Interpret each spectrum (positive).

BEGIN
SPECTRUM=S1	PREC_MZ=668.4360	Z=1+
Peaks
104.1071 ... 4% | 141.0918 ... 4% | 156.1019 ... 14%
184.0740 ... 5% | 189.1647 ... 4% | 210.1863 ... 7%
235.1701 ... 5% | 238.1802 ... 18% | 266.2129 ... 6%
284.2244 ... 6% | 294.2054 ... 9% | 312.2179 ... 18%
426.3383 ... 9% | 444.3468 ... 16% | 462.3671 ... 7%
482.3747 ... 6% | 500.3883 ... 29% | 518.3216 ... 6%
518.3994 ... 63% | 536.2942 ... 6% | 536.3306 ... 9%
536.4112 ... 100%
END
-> Ion formula probably C36H62NO10+. A better scan would help confirm this. Retention time: 13.2 min.
Assigned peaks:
  104.1071 C5H14NO+
  141.0918 C8H13O2+
  156.1019 C8H14NO2+
  235.1701 C15H23O2+
  238.1802 C14H24NO2+
  294.2054 C17H28NO3+
  444.3468 C28H46NO3+
  500.3883 C35H50NO+
  518.3994 C35H52NO2+

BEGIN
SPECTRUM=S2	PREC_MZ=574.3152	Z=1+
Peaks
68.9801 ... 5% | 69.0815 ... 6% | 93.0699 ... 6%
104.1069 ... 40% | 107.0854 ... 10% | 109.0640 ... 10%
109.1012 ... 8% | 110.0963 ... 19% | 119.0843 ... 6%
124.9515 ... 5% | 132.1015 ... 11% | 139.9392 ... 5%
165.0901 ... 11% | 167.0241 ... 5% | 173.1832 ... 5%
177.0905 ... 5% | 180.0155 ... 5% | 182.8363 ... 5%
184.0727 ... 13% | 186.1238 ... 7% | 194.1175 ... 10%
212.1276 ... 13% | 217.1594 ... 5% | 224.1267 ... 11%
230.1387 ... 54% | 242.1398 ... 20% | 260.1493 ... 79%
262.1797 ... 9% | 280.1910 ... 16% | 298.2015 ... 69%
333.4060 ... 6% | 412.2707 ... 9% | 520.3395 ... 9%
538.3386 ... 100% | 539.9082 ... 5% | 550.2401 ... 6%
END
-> Losses from the precursor: HCl to 538.3386. By mass alone: 132.1015 C6H14NO2+, 110.0963 C7H12N+, 109.1012 C8H13+, 107.0854 C8H11+, 104.1069 C5H14NO+, 93.0699 C7H9+. Retention time: 13.1 min.

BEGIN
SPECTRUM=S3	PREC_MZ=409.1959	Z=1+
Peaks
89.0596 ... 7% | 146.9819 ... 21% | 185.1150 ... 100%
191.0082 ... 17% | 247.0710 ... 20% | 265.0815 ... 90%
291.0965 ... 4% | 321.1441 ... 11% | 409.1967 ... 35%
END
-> Tentatively bis[2-(2-butoxyethoxy)ethyl] hydrogen phosphate, CCCCOCCOCCOP(=O)(O)OCCOCCOCCCC (C16H35O8P, [M+Na]+). Class: Organic phosphoric acids and derivatives. Retention time: 13.5 min.
Candidates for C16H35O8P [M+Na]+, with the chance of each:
  bis[2-(2-butoxyethoxy)ethyl] hydrogen phosphate, CCCCOCCOCCOP(=O)(O)OCCOCCOCCCC: 69%
  other: 31%
Assigned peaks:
  89.0596 C4H9O2+
  146.9819 C2H5NaO4P+
  185.1150 C8H18NaO3+
  191.0082 C4H9NaO5P+
  247.0710 C8H17NaO5P+
  265.0815 C8H19NaO6P+
  321.1441 C12H27NaO6P+
  409.1967 C16H35NaO8P+ precursor

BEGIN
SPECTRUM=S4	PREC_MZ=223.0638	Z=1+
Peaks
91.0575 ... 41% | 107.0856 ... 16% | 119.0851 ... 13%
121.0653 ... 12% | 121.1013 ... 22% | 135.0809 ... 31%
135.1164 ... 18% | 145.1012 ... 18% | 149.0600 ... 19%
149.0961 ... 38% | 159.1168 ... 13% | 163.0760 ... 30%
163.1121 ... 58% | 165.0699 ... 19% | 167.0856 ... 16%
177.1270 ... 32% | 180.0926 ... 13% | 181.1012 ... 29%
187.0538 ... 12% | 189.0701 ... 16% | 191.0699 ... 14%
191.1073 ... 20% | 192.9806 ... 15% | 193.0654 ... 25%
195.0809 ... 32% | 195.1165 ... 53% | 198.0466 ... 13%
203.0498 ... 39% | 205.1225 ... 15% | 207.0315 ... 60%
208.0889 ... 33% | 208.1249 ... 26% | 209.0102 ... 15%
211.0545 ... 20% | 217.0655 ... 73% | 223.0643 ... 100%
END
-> By mass alone: 165.0699 C13H9+, 119.0851 C9H11+, 107.0856 C8H11+. Retention time: 12.8 min.

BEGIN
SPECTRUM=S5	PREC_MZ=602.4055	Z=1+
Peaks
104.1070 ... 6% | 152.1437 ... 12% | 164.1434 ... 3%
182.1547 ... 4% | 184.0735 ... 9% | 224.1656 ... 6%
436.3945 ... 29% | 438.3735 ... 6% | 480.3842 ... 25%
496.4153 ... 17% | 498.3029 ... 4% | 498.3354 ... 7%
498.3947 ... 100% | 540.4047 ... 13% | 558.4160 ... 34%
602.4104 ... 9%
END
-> Losses from the precursor: CO2 to 558.4160. Tentative formulas, best first: C35H56NO7+ 0.78. Assuming C35H56NO7+: fragments: 558.4160 C34H56NO5+, 540.4047 C34H54NO4+, 498.3947 C32H52NO3+, 498.3354 C34H44NO2+, 496.4153 C33H54NO2+, 480.3842 C32H50NO2+, 438.3735 C30H48NO+, 436.3945 C31H50N+, 182.1547 C11H20NO+, 152.1437 C10H18N+, 104.1070 C5H14NO+. Retention time: 12.9 min.

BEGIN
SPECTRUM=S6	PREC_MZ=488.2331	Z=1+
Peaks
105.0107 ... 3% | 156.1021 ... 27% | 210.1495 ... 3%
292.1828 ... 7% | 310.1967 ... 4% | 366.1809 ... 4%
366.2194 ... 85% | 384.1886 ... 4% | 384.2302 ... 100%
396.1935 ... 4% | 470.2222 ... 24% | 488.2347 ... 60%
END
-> Losses from the precursor: H2O to 470.2222. By mass alone: 156.1021 C8H14NO2+. Retention time: 13.4 min.

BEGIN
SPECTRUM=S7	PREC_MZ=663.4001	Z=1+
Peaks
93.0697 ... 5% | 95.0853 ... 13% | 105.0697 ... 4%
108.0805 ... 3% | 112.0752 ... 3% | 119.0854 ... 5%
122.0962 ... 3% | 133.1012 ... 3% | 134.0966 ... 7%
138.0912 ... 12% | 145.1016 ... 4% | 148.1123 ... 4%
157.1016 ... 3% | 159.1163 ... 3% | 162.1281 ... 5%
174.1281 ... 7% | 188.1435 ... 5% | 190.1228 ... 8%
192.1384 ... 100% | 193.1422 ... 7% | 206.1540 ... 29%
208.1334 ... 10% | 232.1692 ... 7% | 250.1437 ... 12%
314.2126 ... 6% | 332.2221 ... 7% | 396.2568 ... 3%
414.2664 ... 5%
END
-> By mass alone: 174.1281 C12H16N+, 138.0912 C8H12NO+, 134.0966 C9H12N+, 95.0853 C7H11+. Tentative formulas, best first: C39H55N2O7+ 0.29. Retention time: 12.8 min.

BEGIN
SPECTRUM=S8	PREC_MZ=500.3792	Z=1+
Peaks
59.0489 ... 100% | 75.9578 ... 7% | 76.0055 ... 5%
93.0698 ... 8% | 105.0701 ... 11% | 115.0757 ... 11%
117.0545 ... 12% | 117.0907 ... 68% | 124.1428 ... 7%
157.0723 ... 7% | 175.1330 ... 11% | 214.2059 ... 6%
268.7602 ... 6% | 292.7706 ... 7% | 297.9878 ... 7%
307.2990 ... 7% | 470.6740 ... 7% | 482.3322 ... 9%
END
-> Tentatively PPG (8), CC(O)COC(C)COC(C)COC(C)COC(C)COC(C)COC(C)COC(C)CO (C24H50O9, [M+NH4]+). Class: Organooxygen compounds. Retention time: 13.0 min.
Candidates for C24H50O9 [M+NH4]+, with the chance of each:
  PPG (8), CC(O)COC(C)COC(C)COC(C)COC(C)COC(C)COC(C)COC(C)CO: 68%
  CC(O)COC(C)COC(C)COC(C)COCC(C)OCC(C)OCC(C)OCC(C)O: 6%
  other: 26%
Assigned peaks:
  59.0489 C3H7O+
  93.0698 C7H9+
  105.0701 C8H9+
  115.0757 C6H11O2+
  117.0545 C5H9O3+
  117.0907 C6H13O2+
  175.1330 C9H19O3+
  307.2990 C21H39O+

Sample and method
Source given for the study: environmental samples
Instrument: Q Exactive
Preparation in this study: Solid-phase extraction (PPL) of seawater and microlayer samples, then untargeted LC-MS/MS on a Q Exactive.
Sample metadata: setting: seaspray mesocosm; material: total organic matter; extract: solid-phase extraction (PPL)
Project: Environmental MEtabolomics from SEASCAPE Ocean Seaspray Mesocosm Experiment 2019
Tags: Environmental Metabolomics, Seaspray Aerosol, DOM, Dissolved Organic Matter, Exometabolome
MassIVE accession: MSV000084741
